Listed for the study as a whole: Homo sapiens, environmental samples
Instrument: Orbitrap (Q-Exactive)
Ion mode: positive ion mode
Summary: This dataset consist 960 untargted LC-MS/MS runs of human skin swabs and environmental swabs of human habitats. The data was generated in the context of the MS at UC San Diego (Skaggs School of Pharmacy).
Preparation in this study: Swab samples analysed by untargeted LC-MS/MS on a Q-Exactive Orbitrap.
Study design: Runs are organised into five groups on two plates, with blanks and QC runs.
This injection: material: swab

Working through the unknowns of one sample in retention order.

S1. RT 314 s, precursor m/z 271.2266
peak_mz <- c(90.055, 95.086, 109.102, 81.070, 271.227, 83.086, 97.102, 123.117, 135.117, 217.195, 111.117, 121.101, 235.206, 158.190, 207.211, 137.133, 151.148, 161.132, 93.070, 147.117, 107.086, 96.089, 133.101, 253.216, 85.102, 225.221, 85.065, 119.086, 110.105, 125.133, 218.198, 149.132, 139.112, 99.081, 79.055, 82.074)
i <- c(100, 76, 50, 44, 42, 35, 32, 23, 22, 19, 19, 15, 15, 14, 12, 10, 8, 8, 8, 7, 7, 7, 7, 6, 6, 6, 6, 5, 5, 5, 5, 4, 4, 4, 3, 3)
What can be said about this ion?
Likely formula C16H30O3 ([M+H]+, ion C16H31O3+).
Assigned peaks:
  81.070 C6H9+
  83.086 C6H11+
  85.065 C5H9O+
  85.102 C6H13+
  93.070 C7H9+
  95.086 C7H11+
  97.102 C7H13+
  107.086 C8H11+
  109.102 C8H13+
  111.117 C8H15+
  119.086 C9H11+
  121.101 C9H13+
  123.117 C9H15+
  125.133 C9H17+
  133.101 C10H13+
  135.117 C10H15+
  137.133 C10H17+
  147.117 C11H15+
  151.148 C11H19+
  207.211 C15H27+ loss of CH2O2 + H2O
  217.195 C16H25+ loss of 3 H2O
  225.221 C15H29O+ loss of CH2O2
  235.206 C16H27O+ loss of 2 H2O
  253.216 C16H29O2+ loss of H2O
  271.227 precursor

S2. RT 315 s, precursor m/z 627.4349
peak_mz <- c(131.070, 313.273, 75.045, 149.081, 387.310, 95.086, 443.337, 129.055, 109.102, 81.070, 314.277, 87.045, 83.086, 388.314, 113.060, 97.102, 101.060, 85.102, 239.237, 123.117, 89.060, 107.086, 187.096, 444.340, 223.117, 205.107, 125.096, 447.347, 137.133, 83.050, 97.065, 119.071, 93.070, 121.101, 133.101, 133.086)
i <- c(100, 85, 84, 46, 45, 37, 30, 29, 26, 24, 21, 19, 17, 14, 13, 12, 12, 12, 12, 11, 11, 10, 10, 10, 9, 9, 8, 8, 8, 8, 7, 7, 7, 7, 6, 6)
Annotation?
By mass alone: 137.133 C10H17+, 133.101 C10H13+, 133.086 C6H13O3+, 131.070 C6H11O3+, 129.055 C6H9O3+, 125.096 C8H13O+, 123.117 C9H15+, 121.101 C9H13+, 119.071 C5H11O3+, 113.060 C6H9O2+, 109.102 C8H13+, 107.086 C8H11+, 101.060 C5H9O2+, 97.102 C7H13+, 97.065 C6H9O+, 95.086 C7H11+, 93.070 C7H9+, 89.060 C4H9O2+, 87.045 C4H7O2+, 85.102 C6H13+, 83.086 C6H11+, 83.050 C5H7O+, 81.070 C6H9+, 75.045 C3H7O2+.

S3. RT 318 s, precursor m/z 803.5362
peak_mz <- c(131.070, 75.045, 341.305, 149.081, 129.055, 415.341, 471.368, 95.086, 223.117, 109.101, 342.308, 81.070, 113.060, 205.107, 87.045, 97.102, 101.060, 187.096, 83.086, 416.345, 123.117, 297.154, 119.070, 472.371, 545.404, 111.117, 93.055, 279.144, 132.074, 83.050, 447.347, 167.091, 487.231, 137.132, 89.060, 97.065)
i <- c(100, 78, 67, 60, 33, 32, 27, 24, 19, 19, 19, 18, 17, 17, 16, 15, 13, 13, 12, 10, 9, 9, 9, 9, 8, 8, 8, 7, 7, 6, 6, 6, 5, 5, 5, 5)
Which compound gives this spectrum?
By mass alone: 137.132 C10H17+, 131.070 C6H11O3+, 129.055 C6H9O3+, 123.117 C9H15+, 119.070 C5H11O3+, 113.060 C6H9O2+, 111.117 C8H15+, 109.101 C8H13+, 101.060 C5H9O2+, 97.102 C7H13+, 95.086 C7H11+, 93.055 C3H9O3+, 89.060 C4H9O2+, 87.045 C4H7O2+, 83.086 C6H11+, 83.050 C5H7O+, 81.070 C6H9+, 75.045 C3H7O2+.

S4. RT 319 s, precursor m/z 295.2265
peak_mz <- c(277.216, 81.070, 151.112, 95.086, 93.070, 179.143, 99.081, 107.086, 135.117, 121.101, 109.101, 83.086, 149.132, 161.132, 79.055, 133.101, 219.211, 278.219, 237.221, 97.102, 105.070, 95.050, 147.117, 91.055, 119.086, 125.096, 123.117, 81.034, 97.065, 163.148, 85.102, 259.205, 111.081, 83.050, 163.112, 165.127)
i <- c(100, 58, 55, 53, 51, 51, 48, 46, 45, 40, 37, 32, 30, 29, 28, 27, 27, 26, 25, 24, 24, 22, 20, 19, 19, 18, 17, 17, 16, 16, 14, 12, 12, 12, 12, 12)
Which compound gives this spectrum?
Likely formula C18H30O3 ([M+H]+, ion C18H31O3+). Class: Fatty Acyls.
Assigned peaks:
  79.055 C6H7+
  81.034 C5H5O+
  81.070 C6H9+
  83.050 C5H7O+
  83.086 C6H11+
  85.102 C6H13+
  91.055 C7H7+
  93.070 C7H9+
  95.050 C6H7O+
  95.086 C7H11+
  97.065 C6H9O+
  97.102 C7H13+
  99.081 C6H11O+
  105.070 C8H9+
  107.086 C8H11+
  109.101 C8H13+
  111.081 C7H11O+
  119.086 C9H11+
  121.101 C9H13+
  123.117 C9H15+
  125.096 C8H13O+
  133.101 C10H13+
  135.117 C10H15+
  147.117 C11H15+
  149.132 C11H17+
  151.112 C10H15O+
  161.132 C12H17+
  163.112 C11H15O+
  163.148 C12H19+
  165.127 C11H17O+
  179.143 C12H19O+
  219.211 C16H27+ loss of C2H4O3
  237.221 C16H29O+ loss of C2H2O2
  259.205 C18H27O+ loss of 2 H2O
  277.216 C18H29O2+ loss of H2O

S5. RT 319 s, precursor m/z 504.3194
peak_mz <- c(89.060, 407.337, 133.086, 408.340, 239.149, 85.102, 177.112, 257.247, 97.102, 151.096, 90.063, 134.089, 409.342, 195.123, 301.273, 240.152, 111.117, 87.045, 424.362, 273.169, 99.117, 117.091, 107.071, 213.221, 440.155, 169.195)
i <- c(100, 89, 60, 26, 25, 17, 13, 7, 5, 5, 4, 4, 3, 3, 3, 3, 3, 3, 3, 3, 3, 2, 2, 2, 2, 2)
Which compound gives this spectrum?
Likely C12-alkyl-5-ethoxy-sulfate, CCCCCCCCCCCCOCCOCCOCCOCCOCCOS(=O)(=O)O or a close isomer (C22H46O9S, [M+NH4]+). Class: Organic sulfuric acids and derivatives.
Assigned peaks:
  85.102 C6H13+
  89.060 C4H9O2+
  97.102 C7H13+
  133.086 C6H13O3+
  151.096 C6H15O4+
  177.112 C8H17O4+
  239.149 C10H23O6+
  257.247 C16H33O2+
  407.337 C22H47O6+ loss of H3NO3S
Possible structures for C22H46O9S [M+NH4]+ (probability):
  C12-alkyl-5-ethoxy-sulfate, CCCCCCCCCCCCOCCOCCOCCOCCOCCOS(=O)(=O)O: 73%
  none of these: 27%

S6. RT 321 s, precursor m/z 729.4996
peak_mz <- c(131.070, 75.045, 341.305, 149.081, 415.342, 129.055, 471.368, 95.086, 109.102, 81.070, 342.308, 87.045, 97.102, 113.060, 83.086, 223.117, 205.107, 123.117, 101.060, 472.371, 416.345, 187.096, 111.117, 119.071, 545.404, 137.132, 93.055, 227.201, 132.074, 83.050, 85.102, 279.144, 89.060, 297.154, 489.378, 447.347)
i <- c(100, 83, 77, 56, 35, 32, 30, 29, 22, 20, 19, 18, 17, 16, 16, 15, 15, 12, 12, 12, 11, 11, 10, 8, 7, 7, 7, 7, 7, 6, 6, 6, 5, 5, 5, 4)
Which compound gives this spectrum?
Tentatively CCCCCCCCCCCCCCCCCC(=O)OCC(O)COCC(O)COCC(O)COCC(O)COCC(O)COCC(O)CO or a related isomer (C36H72O14, [M+H]+). Class: Glycerolipids.
Assigned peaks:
  75.045 C3H7O2+
  81.070 C6H9+
  83.050 C5H7O+
  83.086 C6H11+
  85.102 C6H13+
  87.045 C4H7O2+
  89.060 C4H9O2+
  93.055 C3H9O3+
  95.086 C7H11+
  97.102 C7H13+
  101.060 C5H9O2+
  109.102 C8H13+
  111.117 C8H15+
  113.060 C6H9O2+
  119.071 C5H11O3+
  123.117 C9H15+
  129.055 C6H9O3+
  131.070 C6H11O3+
  137.132 C10H17+
  149.081 C6H13O4+
  187.096 C9H15O4+
  205.107 C9H17O5+
  223.117 C9H19O6+
  227.201 C14H27O2+
  279.144 C12H23O7+
  297.154 C12H25O8+
  341.305 C21H41O3+
  415.342 C24H47O5+
  489.378 C27H53O7+
Possible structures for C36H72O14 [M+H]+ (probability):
  CCCCCCCCCCCCCCCCCC(=O)OCC(O)COCC(O)COCC(O)COCC(O)COCC(O)COCC(O)CO: 9%
  CC(C)CCCCCCCCCCCCCCC(=O)OCC(O)COCC(O)COCC(O)COCC(O)COCC(O)COCC(O)CO: 3%
  none of these: 88%

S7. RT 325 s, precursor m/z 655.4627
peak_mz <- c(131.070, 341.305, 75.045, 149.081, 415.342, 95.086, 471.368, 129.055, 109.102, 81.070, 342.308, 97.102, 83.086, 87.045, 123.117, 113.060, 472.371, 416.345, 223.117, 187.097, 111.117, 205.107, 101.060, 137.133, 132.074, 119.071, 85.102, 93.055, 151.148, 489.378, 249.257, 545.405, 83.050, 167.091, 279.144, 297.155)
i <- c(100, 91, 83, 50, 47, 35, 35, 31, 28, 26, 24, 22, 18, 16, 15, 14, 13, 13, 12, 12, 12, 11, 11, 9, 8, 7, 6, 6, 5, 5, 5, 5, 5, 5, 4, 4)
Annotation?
Tentatively CCCCCCCCCCCCCCCCCC(=O)OCC(O)COCC(O)COCC(O)COCC(O)COCC(O)CO or a related isomer (C33H66O12, [M+H]+). Class: Glycerolipids.
Assigned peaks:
  75.045 C3H7O2+
  81.070 C6H9+
  83.050 C5H7O+
  83.086 C6H11+
  85.102 C6H13+
  87.045 C4H7O2+
  93.055 C3H9O3+
  95.086 C7H11+
  97.102 C7H13+
  101.060 C5H9O2+
  109.102 C8H13+
  111.117 C8H15+
  113.060 C6H9O2+
  119.071 C5H11O3+
  123.117 C9H15+
  129.055 C6H9O3+
  131.070 C6H11O3+
  137.133 C10H17+
  149.081 C6H13O4+
  151.148 C11H19+
  167.091 C6H15O5+
  187.097 C9H15O4+
  205.107 C9H17O5+
  223.117 C9H19O6+
  249.257 C18H33+
  279.144 C12H23O7+
  297.155 C12H25O8+
  341.305 C21H41O3+
  415.342 C24H47O5+
  489.378 C27H53O7+
  545.405 C30H57O8+
Possible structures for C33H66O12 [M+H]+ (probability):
  CCCCCCCCCCCCCCCCCC(=O)OCC(O)COCC(O)COCC(O)COCC(O)COCC(O)CO: 32%
  CC(C)CCCCCCCCCCCCCCC(=O)OCC(O)COCC(O)COCC(O)COCC(O)COCC(O)CO (in silico): 3%
  none of these: 65%

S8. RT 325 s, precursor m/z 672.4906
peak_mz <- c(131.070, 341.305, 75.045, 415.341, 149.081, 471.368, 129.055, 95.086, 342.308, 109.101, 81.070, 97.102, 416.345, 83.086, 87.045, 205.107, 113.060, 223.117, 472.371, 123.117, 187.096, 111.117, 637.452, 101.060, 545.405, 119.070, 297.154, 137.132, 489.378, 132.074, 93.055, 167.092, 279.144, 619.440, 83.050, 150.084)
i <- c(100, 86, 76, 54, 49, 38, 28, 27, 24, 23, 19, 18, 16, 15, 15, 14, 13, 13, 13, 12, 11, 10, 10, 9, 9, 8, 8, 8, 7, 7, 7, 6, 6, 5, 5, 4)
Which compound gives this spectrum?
Tentatively CCCCCCCCCCCCCCCCCC(=O)OCC(O)COCC(O)COCC(O)COCC(O)COCC(O)CO or a related isomer (C33H66O12, [M+NH4]+). Class: Glycerolipids.
Assigned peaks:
  75.045 C3H7O2+
  81.070 C6H9+
  83.050 C5H7O+
  83.086 C6H11+
  87.045 C4H7O2+
  93.055 C3H9O3+
  95.086 C7H11+
  97.102 C7H13+
  101.060 C5H9O2+
  109.101 C8H13+
  111.117 C8H15+
  113.060 C6H9O2+
  119.070 C5H11O3+
  123.117 C9H15+
  129.055 C6H9O3+
  131.070 C6H11O3+
  137.132 C10H17+
  149.081 C6H13O4+
  167.092 C6H15O5+
  187.096 C9H15O4+
  205.107 C9H17O5+
  223.117 C9H19O6+
  279.144 C12H23O7+
  297.154 C12H25O8+
  341.305 C21H41O3+
  545.405 C30H57O8+
  619.440 C33H63O10+ loss of 2 H2O + NH3
  637.452 C33H65O11+ loss of H2O + NH3
Possible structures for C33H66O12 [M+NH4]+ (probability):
  CCCCCCCCCCCCCCCCCC(=O)OCC(O)COCC(O)COCC(O)COCC(O)COCC(O)CO: 35%
  CC(C)CCCCCCCCCCCCCCC(=O)OCC(O)COCC(O)COCC(O)COCC(O)COCC(O)CO (in silico): 3%
  none of these: 62%

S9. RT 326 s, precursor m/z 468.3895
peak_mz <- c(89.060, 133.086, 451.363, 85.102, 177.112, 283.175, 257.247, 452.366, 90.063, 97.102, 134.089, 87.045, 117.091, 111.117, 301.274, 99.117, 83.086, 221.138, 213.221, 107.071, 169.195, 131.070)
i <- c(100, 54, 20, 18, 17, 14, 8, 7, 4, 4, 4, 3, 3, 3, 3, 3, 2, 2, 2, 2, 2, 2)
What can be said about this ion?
Likely formula C24H50O7 ([M+NH4]+, ion C24H54NO7+). Class: Organooxygen compounds.
Assigned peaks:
  85.102 C6H13+
  257.247 C16H33O2+
  283.175 C12H27O7+
  451.363 C24H51O7+ loss of NH3
Possible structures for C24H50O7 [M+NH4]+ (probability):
  Hexaethylene glycol monododecyl ether, CCCCCCCCCCCCOCCOCCOCCOCCOCCOCCO: 38%
  CCCCCCCCCCC(C)OCCOCCOCCOCCOCCOCCO (in silico): 5%
  none of these: 57%

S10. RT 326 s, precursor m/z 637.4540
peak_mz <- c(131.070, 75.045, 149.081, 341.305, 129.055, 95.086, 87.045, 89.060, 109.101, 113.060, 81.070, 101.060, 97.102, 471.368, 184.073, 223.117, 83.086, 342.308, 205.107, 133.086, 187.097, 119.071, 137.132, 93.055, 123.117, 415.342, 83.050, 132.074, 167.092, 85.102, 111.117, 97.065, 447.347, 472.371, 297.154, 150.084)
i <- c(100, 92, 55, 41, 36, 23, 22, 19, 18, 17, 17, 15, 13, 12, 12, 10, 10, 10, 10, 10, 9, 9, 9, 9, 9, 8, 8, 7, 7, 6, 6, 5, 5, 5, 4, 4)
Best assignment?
Best ion formula, uncertain: C33H65O11+. Another ion of the same compound would help confirm this.
Assigned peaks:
  75.045 C3H7O2+
  81.070 C6H9+
  83.050 C5H7O+
  83.086 C6H11+
  85.102 C6H13+
  87.045 C4H7O2+
  89.060 C4H9O2+
  93.055 C3H9O3+
  95.086 C7H11+
  97.065 C6H9O+
  97.102 C7H13+
  101.060 C5H9O2+
  109.101 C8H13+
  111.117 C8H15+
  113.060 C6H9O2+
  119.071 C5H11O3+
  123.117 C9H15+
  129.055 C6H9O3+
  131.070 C6H11O3+
  133.086 C6H13O3+
  137.132 C10H17+
  149.081 C6H13O4+
  167.092 C6H15O5+
  184.073 C9H12O4+•
  187.097 C9H15O4+
  205.107 C9H17O5+
  223.117 C9H19O6+
  297.154 C12H25O8+
  341.305 C21H41O3+
  415.342 C24H47O5+
  471.368 C27H51O6+

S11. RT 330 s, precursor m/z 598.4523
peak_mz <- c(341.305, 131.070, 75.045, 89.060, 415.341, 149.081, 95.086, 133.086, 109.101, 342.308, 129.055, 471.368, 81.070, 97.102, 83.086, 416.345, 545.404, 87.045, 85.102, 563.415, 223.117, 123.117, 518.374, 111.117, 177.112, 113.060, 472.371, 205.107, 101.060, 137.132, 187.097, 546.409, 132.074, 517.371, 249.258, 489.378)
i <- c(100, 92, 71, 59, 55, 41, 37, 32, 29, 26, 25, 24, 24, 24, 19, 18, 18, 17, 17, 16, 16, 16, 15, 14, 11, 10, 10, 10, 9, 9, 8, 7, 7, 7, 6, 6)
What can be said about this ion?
Ion formula C30H64NO10+; adduct and structure open. Class: Glycerolipids.
Assigned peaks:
  75.045 C3H7O2+
  81.070 C6H9+
  83.086 C6H11+
  85.102 C6H13+
  87.045 C4H7O2+
  89.060 C4H9O2+
  95.086 C7H11+
  97.102 C7H13+
  101.060 C5H9O2+
  109.101 C8H13+
  111.117 C8H15+
  113.060 C6H9O2+
  123.117 C9H15+
  129.055 C6H9O3+
  131.070 C6H11O3+
  133.086 C6H13O3+
  137.132 C10H17+
  149.081 C6H13O4+
  177.112 C8H17O4+
  187.097 C9H15O4+
  205.107 C9H17O5+
  223.117 C9H19O6+
  249.258 C18H33+
  471.368 C27H51O6+
  489.378 C27H53O7+
  545.404 C30H57O8+ loss of 2 H2O + NH3
  563.415 C30H59O9+ loss of H2O + NH3

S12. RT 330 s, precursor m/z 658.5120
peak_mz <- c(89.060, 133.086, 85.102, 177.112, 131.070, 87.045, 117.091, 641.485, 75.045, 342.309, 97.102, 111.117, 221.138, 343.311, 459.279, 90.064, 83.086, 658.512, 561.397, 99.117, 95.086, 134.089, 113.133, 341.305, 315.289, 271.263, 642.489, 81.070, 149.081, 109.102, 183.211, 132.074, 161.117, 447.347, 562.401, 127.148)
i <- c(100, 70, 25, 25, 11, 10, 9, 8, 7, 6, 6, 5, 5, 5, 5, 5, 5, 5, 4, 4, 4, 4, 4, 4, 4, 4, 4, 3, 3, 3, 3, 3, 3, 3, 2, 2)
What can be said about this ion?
Tentatively C13-Alcohol-10-ethoxylate, CCCCCCCCCCCCCOCCOCCOCCOCCOCCOCCOCCOCCOCCOCCO or a related isomer (C33H68O11, [M+NH4]+). Class: Organooxygen compounds.
Assigned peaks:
  75.045 C3H7O2+
  83.086 C6H11+
  85.102 C6H13+
  87.045 C4H7O2+
  89.060 C4H9O2+
  95.086 C7H11+
  97.102 C7H13+
  99.117 C7H15+
  111.117 C8H15+
  113.133 C8H17+
  117.091 C6H13O2+
  131.070 C6H11O3+
  133.086 C6H13O3+
  177.112 C8H17O4+
  221.138 C10H21O5+
  459.279 C20H43O11+
  641.485 C33H69O11+ loss of NH3
  658.512 precursor
Possible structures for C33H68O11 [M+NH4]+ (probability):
  C13-Alcohol-10-ethoxylate, CCCCCCCCCCCCCOCCOCCOCCOCCOCCOCCOCCOCCOCCOCCO: 41%
  CC(C)CCCCCCCCCCOCCOCCOCCOCCOCCOCCOCCOCCOCCOCCO: 5%
  none of these: 54%

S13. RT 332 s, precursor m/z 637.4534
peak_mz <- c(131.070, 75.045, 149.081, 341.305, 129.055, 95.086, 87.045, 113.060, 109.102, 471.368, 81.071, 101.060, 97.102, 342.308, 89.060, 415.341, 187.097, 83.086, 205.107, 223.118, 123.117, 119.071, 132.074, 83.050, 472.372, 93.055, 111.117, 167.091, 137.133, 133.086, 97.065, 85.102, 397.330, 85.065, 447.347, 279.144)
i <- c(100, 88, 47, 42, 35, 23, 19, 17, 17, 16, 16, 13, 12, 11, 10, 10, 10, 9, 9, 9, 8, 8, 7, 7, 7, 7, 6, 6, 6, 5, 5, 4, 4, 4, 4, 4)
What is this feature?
Best ion formula, uncertain: C33H65O11+. Another ion of the same compound would help confirm this.
Assigned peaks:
  75.045 C3H7O2+
  81.071 C6H9+
  83.050 C5H7O+
  83.086 C6H11+
  85.102 C6H13+
  87.045 C4H7O2+
  89.060 C4H9O2+
  93.055 C3H9O3+
  95.086 C7H11+
  97.065 C6H9O+
  97.102 C7H13+
  101.060 C5H9O2+
  109.102 C8H13+
  111.117 C8H15+
  113.060 C6H9O2+
  119.071 C5H11O3+
  123.117 C9H15+
  129.055 C6H9O3+
  131.070 C6H11O3+
  133.086 C6H13O3+
  137.133 C10H17+
  149.081 C6H13O4+
  167.091 C6H15O5+
  187.097 C9H15O4+
  205.107 C9H17O5+
  223.118 C9H19O6+
  341.305 C21H41O3+
  397.330 C24H45O4+
  415.341 C24H47O5+
  471.368 C27H51O6+

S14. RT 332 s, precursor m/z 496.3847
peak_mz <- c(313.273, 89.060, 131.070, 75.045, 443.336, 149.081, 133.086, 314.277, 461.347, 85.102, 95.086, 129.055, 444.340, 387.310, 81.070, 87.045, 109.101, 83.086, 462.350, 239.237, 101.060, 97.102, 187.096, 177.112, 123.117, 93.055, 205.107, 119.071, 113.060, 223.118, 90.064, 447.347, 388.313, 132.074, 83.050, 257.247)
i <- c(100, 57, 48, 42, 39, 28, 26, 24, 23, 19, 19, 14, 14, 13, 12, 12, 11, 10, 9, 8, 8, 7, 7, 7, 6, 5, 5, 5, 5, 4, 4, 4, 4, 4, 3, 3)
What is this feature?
Likely formula C25H50O8 ([M+NH4]+, ion C25H54NO8+). A better scan would help confirm this.
Assigned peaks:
  75.045 C3H7O2+
  81.070 C6H9+
  83.086 C6H11+
  85.102 C6H13+
  87.045 C4H7O2+
  89.060 C4H9O2+
  93.055 C3H9O3+
  95.086 C7H11+
  97.102 C7H13+
  101.060 C5H9O2+
  109.101 C8H13+
  113.060 C6H9O2+
  119.071 C5H11O3+
  123.117 C9H15+
  129.055 C6H9O3+
  131.070 C6H11O3+
  133.086 C6H13O3+
  149.081 C6H13O4+
  177.112 C8H17O4+
  187.096 C9H15O4+
  205.107 C9H17O5+
  223.118 C9H19O6+
  239.237 C16H31O+
  387.310 C22H43O5+
  443.336 C25H47O6+ loss of 2 H2O + NH3
  461.347 C25H49O7+ loss of H2O + NH3
Possible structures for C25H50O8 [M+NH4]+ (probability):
  CCCCCCCCCCCCCOCCOCCOCCOCCOCCOCC(=O)O: 11%
  CCCCCCCCCCCCCOC(=O)COCCOCCOCCOCCOCCO (in silico): 4%
  none of these: 85%

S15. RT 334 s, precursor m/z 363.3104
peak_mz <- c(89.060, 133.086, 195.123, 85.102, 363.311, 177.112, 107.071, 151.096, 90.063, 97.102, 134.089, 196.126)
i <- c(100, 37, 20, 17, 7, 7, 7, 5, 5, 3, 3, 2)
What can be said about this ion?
Tentatively 3,6,9,12-Tetraoxatetracosan-1-ol, CCCCCCCCCCCCOCCOCCOCCOCCO or a related isomer (C20H42O5, [M+H]+). Class: Organooxygen compounds.
Assigned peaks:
  85.102 C6H13+
  107.071 C4H11O3+
  151.096 C6H15O4+
  195.123 C8H19O5+
  363.311 precursor
Possible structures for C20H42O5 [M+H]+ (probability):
  3,6,9,12-Tetraoxatetracosan-1-ol, CCCCCCCCCCCCOCCOCCOCCOCCO: 30%
  2-[2-[2-[2-(3-methylundecoxy)ethoxy]ethoxy]ethoxy]ethanol, CCCCCCCCC(C)CCOCCOCCOCCOCCO: 3%
  none of these: 67%
